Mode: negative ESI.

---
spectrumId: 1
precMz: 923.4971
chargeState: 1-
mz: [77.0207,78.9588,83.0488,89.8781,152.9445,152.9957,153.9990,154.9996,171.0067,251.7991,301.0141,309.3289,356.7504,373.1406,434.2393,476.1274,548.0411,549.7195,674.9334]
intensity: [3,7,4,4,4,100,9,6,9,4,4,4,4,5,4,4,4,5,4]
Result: Tentatively CCC=CC=CC=CCCCCCCCCCC(=O)OCC(O)COP(=O)(O)OCC(O)COP(=O)(O)OCC(O)COC(=O)CCCCCCCCC=CC=CCCCCC or a related isomer (C45H80O15P2, [M-H]-). Likely class: Glycerophospholipids. What was isolated is the M+2 isotope of that ion. Estimated probability 0.52. It comes off at 6.9 min. Collision energy 30.

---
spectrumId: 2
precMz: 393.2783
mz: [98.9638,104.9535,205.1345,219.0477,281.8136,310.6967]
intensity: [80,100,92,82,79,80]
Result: Tentative composition C21H42ClO4-. Some main peaks are unassigned, so the spectrum may be mixed. It comes off at 7.1 min. Collision energy 30.

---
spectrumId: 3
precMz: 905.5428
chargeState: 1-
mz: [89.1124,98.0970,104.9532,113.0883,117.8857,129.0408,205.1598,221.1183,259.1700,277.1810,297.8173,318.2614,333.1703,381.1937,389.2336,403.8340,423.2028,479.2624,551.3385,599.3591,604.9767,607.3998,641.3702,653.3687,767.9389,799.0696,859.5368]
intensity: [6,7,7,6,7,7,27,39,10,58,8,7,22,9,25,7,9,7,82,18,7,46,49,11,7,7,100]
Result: Losses from the precursor: CH2O2 to 859.5368. It comes off at 7.1 min. Collision energy 30.

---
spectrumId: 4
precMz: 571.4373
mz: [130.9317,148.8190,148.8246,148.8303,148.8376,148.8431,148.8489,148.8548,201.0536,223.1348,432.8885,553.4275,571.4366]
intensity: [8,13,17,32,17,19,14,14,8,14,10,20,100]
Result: Tentative composition C36H59O5-. It comes off at 7.5 min. Collision energy 30.

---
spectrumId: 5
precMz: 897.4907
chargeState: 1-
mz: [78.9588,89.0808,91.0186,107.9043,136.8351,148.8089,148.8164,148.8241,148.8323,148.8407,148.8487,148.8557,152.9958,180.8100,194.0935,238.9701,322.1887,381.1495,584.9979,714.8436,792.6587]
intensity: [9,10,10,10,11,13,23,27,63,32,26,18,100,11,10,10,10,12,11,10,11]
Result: Tentative composition C43H79O15P2-. Some main peaks are unassigned, so the spectrum may be mixed. It comes off at 7.6 min. Collision energy 30.

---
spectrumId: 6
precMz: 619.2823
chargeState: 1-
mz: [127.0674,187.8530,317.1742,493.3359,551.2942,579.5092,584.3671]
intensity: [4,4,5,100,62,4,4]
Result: Ranked ion formulas (unconfirmed): C29H49O10P2- 0.46. It comes off at 7.8 min. Collision energy 30.

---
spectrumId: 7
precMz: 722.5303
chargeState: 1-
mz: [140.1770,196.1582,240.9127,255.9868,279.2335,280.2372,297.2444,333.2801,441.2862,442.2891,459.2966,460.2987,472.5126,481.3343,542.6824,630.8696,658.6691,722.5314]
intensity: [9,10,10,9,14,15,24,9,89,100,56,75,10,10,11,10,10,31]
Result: Tentative composition C42H73O9-. What was isolated is the M+1 isotope of that ion. It comes off at 8.5 min. Collision energy 30.

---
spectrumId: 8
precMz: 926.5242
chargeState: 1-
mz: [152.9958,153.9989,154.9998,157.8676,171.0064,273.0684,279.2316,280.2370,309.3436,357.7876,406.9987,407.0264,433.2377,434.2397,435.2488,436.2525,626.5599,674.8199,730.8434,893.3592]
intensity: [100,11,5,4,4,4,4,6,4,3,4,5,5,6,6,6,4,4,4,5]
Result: Likely formula C45H84O15P2 ([M-H]-, ion C45H83O15P2-). Likely class: Glycerophospholipids. What was isolated is the M+1 isotope of that ion. Estimated probability 0.86. It comes off at 8.6 min. Collision energy 30.

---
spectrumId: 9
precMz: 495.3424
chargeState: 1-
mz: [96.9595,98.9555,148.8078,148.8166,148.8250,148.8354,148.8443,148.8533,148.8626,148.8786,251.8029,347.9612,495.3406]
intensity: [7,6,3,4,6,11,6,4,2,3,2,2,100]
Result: Tentative composition C29H49O4S-. What was isolated is the M+2 isotope of that ion. The spectrum may be mixed. It comes off at 8.6 min. Collision energy 30.

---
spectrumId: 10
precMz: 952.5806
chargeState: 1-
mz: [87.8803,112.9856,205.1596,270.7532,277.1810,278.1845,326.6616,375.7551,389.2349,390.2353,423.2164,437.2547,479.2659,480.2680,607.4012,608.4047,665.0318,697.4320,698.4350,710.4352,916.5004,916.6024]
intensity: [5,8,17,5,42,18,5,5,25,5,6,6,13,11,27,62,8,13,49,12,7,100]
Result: Likely formula C56H84O10 ([M+Cl]-, ion C56H84ClO10-). What was isolated is the M+1 isotope of that ion. Estimated probability 0.76. It comes off at 8.7 min. Collision energy 30.

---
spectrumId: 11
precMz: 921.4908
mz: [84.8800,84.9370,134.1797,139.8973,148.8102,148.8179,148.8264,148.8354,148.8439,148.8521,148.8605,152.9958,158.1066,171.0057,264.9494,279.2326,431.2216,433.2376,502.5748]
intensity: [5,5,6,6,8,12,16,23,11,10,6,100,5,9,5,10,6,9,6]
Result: Tentative composition C45H79O15P2-. This spectrum alone may not be enough to confirm it. Estimated probability 0.74. It comes off at 9.0 min. Collision energy 30.
Possible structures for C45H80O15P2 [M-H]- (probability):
  26% CCC=CC=CC=CCCCCCCCCCC(=O)OCC(O)COP(=O)(O)OCC(O)COP(=O)(O)OCC(O)COC(=O)CCCCCCCCC=CC=CCCCCC
  74% not listed
Fragment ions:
  279.2326 C18H31O2-
  171.0057 C3H8O6P-
  152.9958 C3H6O5P-

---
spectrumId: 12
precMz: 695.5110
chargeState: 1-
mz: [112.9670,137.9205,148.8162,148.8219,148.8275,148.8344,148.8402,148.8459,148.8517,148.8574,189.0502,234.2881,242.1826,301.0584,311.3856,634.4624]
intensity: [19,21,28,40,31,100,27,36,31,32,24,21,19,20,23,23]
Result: Likely inorganic or metal-containing ion. Estimated probability 0.65. It comes off at 9.0 min. Collision energy 30.

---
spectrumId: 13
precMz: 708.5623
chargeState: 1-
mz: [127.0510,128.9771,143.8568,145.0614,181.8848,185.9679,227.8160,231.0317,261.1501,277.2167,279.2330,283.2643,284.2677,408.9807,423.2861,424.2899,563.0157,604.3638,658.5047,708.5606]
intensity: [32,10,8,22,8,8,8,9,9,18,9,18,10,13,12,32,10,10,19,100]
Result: Tentative composition C41H75N2O7-. What was isolated is the M+1 isotope of that ion. Estimated probability 0.72. It comes off at 9.6 min. Collision energy 30.

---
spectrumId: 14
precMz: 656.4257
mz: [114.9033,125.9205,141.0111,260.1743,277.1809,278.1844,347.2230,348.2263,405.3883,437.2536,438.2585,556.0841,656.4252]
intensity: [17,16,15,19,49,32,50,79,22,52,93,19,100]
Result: Composition C39H59O8-; not identified further. What was isolated is the M+1 isotope of that ion. The spectrum may be mixed. It comes off at 9.6 min. Collision energy 30.

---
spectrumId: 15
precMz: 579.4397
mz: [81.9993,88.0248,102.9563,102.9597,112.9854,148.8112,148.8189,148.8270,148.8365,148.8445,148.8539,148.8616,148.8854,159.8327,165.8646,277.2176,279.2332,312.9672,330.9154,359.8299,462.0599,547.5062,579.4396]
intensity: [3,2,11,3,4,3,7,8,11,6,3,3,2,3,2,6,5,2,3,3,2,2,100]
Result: Composition C36H60NaO4-; not identified further. Another ion of the same compound would help confirm this. The spectrum may be mixed. It comes off at 9.6 min. Collision energy 30.

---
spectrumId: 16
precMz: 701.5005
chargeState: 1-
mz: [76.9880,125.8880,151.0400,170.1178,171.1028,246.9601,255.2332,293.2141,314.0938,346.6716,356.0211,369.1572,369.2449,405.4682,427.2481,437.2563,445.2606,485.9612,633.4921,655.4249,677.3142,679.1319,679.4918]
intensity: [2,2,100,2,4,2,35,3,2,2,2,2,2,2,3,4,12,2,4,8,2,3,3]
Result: Ranked ion formulas (unconfirmed): C42H69O8- 0.77; C34H75N2O8P2- 0.17. If right, neutral C42H70O8, [M-H]-. Assuming C42H69O8-: main product ions: 445.2606 C26H37O6-, 255.2332 C16H31O2-, 151.0400 C8H7O3-. It comes off at 9.8 min. Collision energy 30.

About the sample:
Source: Helicoverpa armigera
Instrument: Thermo Fusion Tribrid Orbitrap
Preparation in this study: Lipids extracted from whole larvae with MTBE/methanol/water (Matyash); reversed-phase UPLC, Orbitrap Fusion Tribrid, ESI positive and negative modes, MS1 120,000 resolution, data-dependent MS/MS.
Time: late response (48 h)
Treatment: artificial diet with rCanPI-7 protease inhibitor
Method: negative mode
Medium: artificial diet
Material: whole larvae
Dataset: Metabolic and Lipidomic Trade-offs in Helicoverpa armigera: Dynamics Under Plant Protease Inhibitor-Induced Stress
